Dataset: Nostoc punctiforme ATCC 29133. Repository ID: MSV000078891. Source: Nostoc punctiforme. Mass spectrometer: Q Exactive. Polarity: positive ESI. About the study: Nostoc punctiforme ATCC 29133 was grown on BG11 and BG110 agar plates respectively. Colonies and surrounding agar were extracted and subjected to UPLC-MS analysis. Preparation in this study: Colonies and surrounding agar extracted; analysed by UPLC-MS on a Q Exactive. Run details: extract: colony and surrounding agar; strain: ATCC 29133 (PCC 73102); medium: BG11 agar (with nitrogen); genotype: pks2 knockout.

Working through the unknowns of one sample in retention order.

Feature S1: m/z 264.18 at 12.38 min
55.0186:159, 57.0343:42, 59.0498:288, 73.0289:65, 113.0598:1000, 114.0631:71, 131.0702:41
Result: Low-mass fragments fit 73.0289 C3H5O2+, 59.0498 C3H7O+. Formula: undetermined. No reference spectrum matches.

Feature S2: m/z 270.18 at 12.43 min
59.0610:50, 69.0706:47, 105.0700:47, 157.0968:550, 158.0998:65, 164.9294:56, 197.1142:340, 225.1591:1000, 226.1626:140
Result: Low-mass fragments fit 59.0610 C2H7N2+. Formula: undetermined. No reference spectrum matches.

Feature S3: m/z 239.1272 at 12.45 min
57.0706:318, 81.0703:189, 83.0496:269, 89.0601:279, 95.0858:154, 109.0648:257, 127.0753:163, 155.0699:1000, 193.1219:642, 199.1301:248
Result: Low-mass fragments fit 127.0753 C7H11O2+, 109.0648 C7H9O+, 95.0858 C7H11+, 89.0601 C4H9O2+, 83.0496 C5H7O+, 81.0703 C6H9+. Possible markers: 89.0601 (polyethylene glycol unit). Formula: undetermined. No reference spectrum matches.

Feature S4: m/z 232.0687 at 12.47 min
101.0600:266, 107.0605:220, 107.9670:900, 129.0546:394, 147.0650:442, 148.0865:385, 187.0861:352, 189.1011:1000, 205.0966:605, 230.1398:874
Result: Low-mass fragments fit 129.0546 C6H9O3+, 107.0605 C6H7N2+, 101.0600 C5H9O2+. Formula: undetermined. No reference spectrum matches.

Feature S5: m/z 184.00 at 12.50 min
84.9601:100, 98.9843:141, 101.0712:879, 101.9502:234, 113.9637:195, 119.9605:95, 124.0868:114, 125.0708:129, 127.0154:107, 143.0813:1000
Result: Formula: undetermined. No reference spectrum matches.

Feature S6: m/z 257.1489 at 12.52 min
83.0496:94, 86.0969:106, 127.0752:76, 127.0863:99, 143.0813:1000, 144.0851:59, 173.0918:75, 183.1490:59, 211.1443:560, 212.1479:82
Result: Low-mass fragments fit 127.0752 C7H11O2+, 86.0969 C5H12N+, 83.0496 C5H7O+. Formula: undetermined. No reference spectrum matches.

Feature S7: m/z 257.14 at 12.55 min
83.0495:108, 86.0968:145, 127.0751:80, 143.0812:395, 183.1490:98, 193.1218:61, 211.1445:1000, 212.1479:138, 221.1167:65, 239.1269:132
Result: Low-mass fragments fit 86.0968 C5H12N+, 83.0495 C5H7O+. Formula: undetermined. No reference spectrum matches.

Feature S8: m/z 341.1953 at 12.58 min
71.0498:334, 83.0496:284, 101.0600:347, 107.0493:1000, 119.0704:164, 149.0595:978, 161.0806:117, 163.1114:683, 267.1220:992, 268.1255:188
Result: Low-mass fragments fit 119.0704 C5H11O3+, 107.0493 C7H7O+, 101.0600 C5H9O2+, 83.0496 C5H7O+, 71.0498 C4H7O+. Formula: undetermined. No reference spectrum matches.

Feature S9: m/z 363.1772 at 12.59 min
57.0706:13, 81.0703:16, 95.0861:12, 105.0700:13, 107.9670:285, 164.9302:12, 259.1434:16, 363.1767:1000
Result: Low-mass fragments fit 81.0703 C6H9+. Formula: undetermined. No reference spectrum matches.

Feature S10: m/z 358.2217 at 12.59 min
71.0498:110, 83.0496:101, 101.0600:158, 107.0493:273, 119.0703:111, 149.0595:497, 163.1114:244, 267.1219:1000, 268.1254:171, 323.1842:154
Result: Low-mass fragments fit 119.0703 C5H11O3+, 107.0493 C7H7O+, 101.0600 C5H9O2+, 83.0496 C5H7O+, 71.0498 C4H7O+. Formula: undetermined. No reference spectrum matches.

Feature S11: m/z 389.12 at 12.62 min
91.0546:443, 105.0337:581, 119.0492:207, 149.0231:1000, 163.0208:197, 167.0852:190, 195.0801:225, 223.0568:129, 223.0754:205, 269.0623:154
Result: Low-mass fragments fit 91.0546 C7H7+. Possible markers: 91.0546 (benzyl or tropylium). Formula: undetermined. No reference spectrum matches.

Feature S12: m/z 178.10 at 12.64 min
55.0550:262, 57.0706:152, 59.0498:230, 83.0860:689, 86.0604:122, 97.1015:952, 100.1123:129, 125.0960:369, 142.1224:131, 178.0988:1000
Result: Low-mass fragments fit 125.0960 C8H13O+, 100.1123 C6H14N+, 97.1015 C7H13+, 86.0604 C4H8NO+, 83.0860 C6H11+, 59.0498 C3H7O+. Formula: undetermined. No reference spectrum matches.

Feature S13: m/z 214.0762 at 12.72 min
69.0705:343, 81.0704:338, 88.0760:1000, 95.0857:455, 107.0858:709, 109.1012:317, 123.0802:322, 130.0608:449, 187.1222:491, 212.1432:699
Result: Low-mass fragments fit 109.1012 C8H13+, 107.0858 C8H11+, 95.0857 C7H11+, 88.0760 C4H10NO+, 81.0704 C6H9+, 69.0705 C5H9+. Formula: undetermined. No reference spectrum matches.

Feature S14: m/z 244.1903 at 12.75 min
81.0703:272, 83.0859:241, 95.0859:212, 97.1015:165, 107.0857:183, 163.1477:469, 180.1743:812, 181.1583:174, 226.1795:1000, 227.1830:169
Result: Low-mass fragments fit 97.1015 C7H13+, 95.0859 C7H11+, 83.0859 C6H11+, 81.0703 C6H9+. Formula: undetermined. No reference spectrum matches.

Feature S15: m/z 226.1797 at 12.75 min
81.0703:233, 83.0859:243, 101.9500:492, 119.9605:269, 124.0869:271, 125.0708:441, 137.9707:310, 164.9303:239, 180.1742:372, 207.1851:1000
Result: Low-mass fragments fit 83.0859 C6H11+, 81.0703 C6H9+. Formula: undetermined. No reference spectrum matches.
